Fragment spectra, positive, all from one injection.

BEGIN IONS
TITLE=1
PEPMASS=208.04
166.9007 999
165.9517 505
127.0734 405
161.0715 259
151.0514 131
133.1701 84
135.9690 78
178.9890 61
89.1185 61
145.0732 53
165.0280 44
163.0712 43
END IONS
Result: Reads as inorganic or metal-containing ion. This scan alone may not settle the call. (p = 0.78). Elutes at 18.8 min.

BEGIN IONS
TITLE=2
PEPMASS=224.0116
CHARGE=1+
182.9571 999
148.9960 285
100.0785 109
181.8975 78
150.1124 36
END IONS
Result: Reads as inorganic or metal-containing ion. This scan alone may not settle the call. (p = 0.78). Elutes at 18.7 min.

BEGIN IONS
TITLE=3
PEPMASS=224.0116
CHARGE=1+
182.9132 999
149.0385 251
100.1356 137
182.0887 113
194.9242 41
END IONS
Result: Reads as inorganic or metal-containing ion. This scan alone may not settle the call. (p = 0.78). Elutes at 18.8 min.

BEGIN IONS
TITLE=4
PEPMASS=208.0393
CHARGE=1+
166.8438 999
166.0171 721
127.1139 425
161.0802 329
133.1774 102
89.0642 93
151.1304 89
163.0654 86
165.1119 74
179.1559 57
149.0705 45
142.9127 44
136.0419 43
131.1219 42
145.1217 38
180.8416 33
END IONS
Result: Reads as inorganic or metal-containing ion. This scan alone may not settle the call. (p = 0.78). Elutes at 18.7 min.

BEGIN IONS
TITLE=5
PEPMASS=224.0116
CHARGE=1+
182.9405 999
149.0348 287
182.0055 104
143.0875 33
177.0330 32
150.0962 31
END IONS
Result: Reads as inorganic or metal-containing ion. This scan alone may not settle the call. (p = 0.78). Elutes at 18.8 min.

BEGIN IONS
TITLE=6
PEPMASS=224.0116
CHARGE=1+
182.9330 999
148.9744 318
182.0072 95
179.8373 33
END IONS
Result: Reads as inorganic or metal-containing ion. This scan alone may not settle the call. (p = 0.78). Elutes at 18.7 min.

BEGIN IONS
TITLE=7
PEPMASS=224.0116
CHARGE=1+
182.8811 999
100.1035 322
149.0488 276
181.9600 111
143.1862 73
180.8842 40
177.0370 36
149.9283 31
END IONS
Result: Reads as inorganic or metal-containing ion. (p = 0.80). Elutes at 18.7 min.

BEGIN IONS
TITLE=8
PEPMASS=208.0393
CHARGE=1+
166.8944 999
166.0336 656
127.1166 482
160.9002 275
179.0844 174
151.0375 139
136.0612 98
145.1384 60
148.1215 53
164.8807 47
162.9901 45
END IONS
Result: Reads as inorganic or metal-containing ion. This scan alone may not settle the call. (p = 0.78). Elutes at 18.7 min.

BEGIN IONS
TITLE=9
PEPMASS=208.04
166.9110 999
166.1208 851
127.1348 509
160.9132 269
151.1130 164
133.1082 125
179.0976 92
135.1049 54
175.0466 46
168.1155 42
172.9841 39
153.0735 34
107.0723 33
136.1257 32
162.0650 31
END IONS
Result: Reads as inorganic or metal-containing ion. This scan alone may not settle the call. (p = 0.78). Elutes at 18.7 min.

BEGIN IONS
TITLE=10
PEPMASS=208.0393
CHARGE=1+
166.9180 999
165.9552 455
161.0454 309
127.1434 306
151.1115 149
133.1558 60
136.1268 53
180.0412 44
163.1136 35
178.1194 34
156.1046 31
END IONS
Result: Reads as inorganic or metal-containing ion. (p = 0.80). Elutes at 18.8 min.

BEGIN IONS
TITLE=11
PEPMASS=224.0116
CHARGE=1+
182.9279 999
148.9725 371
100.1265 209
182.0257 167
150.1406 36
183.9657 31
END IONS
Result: Reads as inorganic or metal-containing ion. This scan alone may not settle the call. (p = 0.78). Elutes at 18.7 min.

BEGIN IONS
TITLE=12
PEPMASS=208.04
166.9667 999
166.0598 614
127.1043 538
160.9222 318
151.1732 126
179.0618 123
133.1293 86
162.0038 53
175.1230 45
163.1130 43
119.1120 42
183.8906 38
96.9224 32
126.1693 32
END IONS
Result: Reads as inorganic or metal-containing ion. This scan alone may not settle the call. (p = 0.78). Elutes at 18.7 min.

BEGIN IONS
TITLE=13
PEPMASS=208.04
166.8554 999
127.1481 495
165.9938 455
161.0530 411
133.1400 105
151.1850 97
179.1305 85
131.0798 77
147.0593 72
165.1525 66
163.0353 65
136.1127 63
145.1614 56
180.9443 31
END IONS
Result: Reads as inorganic or metal-containing ion. This scan alone may not settle the call. (p = 0.78). Elutes at 18.7 min.

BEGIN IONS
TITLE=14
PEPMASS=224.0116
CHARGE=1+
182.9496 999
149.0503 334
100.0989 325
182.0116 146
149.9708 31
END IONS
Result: Reads as inorganic or metal-containing ion. This scan alone may not settle the call. (p = 0.78). Elutes at 18.7 min.

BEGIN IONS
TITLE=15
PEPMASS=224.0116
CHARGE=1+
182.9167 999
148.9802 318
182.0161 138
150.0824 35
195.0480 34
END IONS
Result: Reads as inorganic or metal-containing ion. This scan alone may not settle the call. (p = 0.78). Elutes at 18.7 min.

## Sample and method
Sample origin: Thalassiosira pseudonana
Instrument: Thermo Scientific LTQ FT Ultra
Extract: 90:10 water:acetonitrile
Method: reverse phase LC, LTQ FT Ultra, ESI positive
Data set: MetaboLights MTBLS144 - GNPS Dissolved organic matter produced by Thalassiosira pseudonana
